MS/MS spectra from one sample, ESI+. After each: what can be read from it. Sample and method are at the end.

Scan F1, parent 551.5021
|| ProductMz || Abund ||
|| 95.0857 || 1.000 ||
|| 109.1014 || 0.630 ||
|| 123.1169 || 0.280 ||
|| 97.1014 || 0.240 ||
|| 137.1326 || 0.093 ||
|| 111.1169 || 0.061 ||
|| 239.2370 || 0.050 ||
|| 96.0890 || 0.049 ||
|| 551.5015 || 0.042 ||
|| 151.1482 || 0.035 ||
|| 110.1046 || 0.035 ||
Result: Ion formula C35H67O4+; adduct and structure open. Observed at 4247 s.
Peaks:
  95.0857 = C7H11+
  97.1014 = C7H13+
  109.1014 = C8H13+
  111.1169 = C8H15+
  123.1169 = C9H15+
  137.1326 = C10H17+
  239.2370 = C16H31O+
  551.5015 = precursor

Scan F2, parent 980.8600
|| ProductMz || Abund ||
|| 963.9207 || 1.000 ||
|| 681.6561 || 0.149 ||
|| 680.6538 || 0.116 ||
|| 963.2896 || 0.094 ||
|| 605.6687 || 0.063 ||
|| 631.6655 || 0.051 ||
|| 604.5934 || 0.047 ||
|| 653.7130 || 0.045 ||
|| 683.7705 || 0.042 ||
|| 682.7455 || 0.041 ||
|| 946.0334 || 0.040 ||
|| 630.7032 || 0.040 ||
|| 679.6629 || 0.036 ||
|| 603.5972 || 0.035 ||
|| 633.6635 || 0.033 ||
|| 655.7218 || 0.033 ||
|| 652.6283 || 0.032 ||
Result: Ion formula probably C63H114NO6+. This scan alone may not settle the call. Much of the strong signal is not assigned to this ion. Observed at 4248 s.

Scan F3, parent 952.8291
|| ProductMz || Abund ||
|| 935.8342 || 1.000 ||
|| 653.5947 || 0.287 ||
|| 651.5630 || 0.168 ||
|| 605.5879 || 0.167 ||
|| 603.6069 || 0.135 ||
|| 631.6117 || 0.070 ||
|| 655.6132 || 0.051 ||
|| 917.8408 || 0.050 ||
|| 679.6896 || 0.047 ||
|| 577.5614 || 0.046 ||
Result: Ion formula probably C61H110NO6+. This scan alone may not settle the call. Observed at 4252 s.
Peaks:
  603.6069 = C41H79O2+
  605.5879 = C40H77O3+
  935.8342 = C61H109NO5+•

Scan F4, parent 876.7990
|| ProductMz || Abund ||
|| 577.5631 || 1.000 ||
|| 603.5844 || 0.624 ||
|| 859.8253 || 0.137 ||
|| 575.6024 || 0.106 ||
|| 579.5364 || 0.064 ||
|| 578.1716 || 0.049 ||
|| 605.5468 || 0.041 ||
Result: Ion formula C55H106NO6+; adduct and structure open. This scan alone may not settle the call. Observed at 4260 s.

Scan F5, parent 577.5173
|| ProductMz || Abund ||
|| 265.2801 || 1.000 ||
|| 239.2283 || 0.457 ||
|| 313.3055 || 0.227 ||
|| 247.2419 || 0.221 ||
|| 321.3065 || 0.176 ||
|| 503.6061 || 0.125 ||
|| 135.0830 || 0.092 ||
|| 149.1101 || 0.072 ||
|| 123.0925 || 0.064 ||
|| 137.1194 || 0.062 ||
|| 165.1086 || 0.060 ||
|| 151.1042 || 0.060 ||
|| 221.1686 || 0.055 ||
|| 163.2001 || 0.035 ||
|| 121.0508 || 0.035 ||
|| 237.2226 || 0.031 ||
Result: Ion formula C37H69O4+; adduct and structure open. This scan alone may not settle the call. Observed at 4263 s.

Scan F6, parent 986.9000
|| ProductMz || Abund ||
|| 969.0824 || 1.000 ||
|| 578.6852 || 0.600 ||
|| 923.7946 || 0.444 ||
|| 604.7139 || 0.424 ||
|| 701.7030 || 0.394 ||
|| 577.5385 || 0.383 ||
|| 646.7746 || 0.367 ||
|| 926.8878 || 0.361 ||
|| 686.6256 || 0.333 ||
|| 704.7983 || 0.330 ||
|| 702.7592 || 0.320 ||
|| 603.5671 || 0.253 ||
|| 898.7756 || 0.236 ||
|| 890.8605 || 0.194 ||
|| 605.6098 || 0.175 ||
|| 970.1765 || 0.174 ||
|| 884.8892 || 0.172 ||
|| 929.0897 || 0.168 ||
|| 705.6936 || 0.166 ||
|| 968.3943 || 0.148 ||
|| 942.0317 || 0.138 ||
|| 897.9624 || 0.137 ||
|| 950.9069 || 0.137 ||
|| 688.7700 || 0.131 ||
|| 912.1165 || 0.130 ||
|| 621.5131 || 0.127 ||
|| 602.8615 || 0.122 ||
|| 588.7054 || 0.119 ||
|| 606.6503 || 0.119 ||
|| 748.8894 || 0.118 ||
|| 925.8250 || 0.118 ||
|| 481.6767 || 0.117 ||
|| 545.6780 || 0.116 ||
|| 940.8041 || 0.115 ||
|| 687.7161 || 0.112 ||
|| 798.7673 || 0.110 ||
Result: Ion formula probably C63H118NO6+. What was isolated is the M+2 isotope of that ion. Observed at 4264 s.

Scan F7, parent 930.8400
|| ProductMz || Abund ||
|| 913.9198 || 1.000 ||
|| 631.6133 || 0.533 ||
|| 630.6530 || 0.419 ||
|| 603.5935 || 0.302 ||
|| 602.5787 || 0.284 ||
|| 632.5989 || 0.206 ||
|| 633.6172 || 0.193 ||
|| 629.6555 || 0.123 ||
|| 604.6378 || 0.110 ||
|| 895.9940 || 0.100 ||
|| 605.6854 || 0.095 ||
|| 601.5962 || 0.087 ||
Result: Ion formula probably C59H110NO6+. What was isolated is the M+2 isotope of that ion. Observed at 4266 s.

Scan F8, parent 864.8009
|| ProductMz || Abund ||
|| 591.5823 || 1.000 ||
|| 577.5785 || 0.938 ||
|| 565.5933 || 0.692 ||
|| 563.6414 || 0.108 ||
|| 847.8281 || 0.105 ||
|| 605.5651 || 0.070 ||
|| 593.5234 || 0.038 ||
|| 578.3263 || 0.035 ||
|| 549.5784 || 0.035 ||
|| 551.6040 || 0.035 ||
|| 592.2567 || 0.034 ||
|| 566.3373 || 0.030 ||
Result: Ion formula C54H106NO6+; adduct and structure open. This scan alone may not settle the call. Observed at 4268 s.
Peaks:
  565.5933 = C38H77O2+

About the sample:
Source: Mus musculus
Mass spectrometer: LTQ Orbitrap Velos
Preparation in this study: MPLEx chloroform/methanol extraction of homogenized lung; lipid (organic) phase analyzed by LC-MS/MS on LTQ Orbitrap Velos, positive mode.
Material: lung
Method: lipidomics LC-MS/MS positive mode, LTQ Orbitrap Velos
Time: 1 days
Title: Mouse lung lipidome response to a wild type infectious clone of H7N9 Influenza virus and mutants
